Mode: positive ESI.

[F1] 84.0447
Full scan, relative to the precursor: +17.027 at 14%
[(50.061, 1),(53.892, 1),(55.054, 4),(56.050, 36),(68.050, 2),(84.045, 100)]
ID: Likely formula C4H5NO ([M+H]+, ion C4H6NO+). Confidence 0.73. RT = 478 s CE 35.
Peak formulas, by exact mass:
56.050 C3H6N+ (CO lost)
84.045 C4H6NO+ (precursor)

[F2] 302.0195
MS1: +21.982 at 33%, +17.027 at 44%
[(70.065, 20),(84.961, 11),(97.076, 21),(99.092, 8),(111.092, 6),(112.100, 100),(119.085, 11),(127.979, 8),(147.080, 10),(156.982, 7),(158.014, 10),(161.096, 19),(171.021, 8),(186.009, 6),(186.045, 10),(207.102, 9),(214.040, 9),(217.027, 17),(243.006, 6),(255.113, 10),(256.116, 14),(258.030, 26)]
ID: Probably not a sample metabolite as such: iron adduct ion, FeC9H14N2O6+. This scan alone may not settle the call. Confidence 0.75. RT = 474 s CE 35.

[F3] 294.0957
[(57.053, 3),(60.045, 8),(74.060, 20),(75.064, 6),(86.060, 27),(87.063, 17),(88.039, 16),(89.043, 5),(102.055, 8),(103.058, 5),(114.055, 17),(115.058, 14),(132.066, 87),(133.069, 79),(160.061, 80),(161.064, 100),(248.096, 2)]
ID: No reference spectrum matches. No confident formula. Fragments with one fitting formula: 160.061 C6H10NO4+, 132.066 C5H10NO3+, 114.055 C5H8NO2+, 102.055 C4H8NO2+, 88.039 C3H6NO2+, 86.060 C4H8NO+, 74.060 C3H8NO+, 60.045 C2H6NO+. The spectrum may be mixed. RT = 475 s CE 35.

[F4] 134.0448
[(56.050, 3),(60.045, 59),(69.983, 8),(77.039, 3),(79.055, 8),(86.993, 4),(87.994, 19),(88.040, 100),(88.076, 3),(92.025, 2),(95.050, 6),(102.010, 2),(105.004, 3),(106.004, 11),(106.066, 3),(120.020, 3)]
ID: Likely Iminodiacetic acid, O=C(O)CNCC(=O)O (C4H7NO4, [M+H]+). Class: Carboxylic acids and derivatives. Confidence 0.79. RT = 475 s CE 35.
Peak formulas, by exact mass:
60.045 C2H6NO+ (C2H2O3 lost)
88.040 C3H6NO2+ (CH2O2 lost)
Candidates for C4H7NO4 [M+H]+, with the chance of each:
Iminodiacetic acid, O=C(O)CNCC(=O)O: 79%
none of these: 21%

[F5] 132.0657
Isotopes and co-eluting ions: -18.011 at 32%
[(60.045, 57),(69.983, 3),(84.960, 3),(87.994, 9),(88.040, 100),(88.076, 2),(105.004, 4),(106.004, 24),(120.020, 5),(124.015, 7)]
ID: Likely formula C5H9NO3 ([M+H]+, ion C5H10NO3+). Confidence 0.72. RT = 468 s CE 35.
Peak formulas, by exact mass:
60.045 C2H6NO+ (C3H4O2 lost)
88.040 C3H6NO2+ (C2H4O lost)

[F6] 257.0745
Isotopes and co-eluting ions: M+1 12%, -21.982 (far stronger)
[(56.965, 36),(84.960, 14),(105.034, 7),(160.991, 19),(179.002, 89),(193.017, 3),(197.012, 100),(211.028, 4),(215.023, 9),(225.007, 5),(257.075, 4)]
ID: Ion formula probably C8H14N2NaO6+. May be an in-source fragment. Some main peaks are unassigned, so the spectrum may be mixed. RT = 476 s CE 35.

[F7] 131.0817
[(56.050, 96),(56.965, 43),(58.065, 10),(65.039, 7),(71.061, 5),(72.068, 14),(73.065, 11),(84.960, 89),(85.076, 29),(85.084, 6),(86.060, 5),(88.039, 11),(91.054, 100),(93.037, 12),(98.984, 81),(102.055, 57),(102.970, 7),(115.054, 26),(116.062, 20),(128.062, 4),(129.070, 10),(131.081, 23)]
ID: Likely formula C5H10N2O2 ([M+H]+, ion C5H11N2O2+). Some main peaks are unassigned, so the spectrum may be mixed. The spectrum may be mixed. RT = 478 s CE 35.

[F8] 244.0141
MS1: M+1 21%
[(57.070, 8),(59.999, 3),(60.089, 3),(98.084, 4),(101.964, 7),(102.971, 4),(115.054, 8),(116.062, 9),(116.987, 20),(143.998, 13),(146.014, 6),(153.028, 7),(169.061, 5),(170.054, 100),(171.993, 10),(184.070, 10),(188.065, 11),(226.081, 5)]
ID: Probably not a sample metabolite as such: iron adduct ion, FeC7H12N2O4+. This scan alone may not settle the call. Confidence 0.88. RT = 464 s CE 35.

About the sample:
Acquired on: Thermo Orbitrap ID-X tribrid
Study design: Plasma metabolomics of adult COVID-19 patients to find metabolite changes linked to disease severity (non-severe outpatients versus severe hospitalized patients).
Run type: pooled QC
Sample metadata: material: Blood (plasma); chromatography: Reversed phase; Thermo Accucore C18 (100 2.1mm, 2.6um)
Project: Metabolomics of COVID patients
Repository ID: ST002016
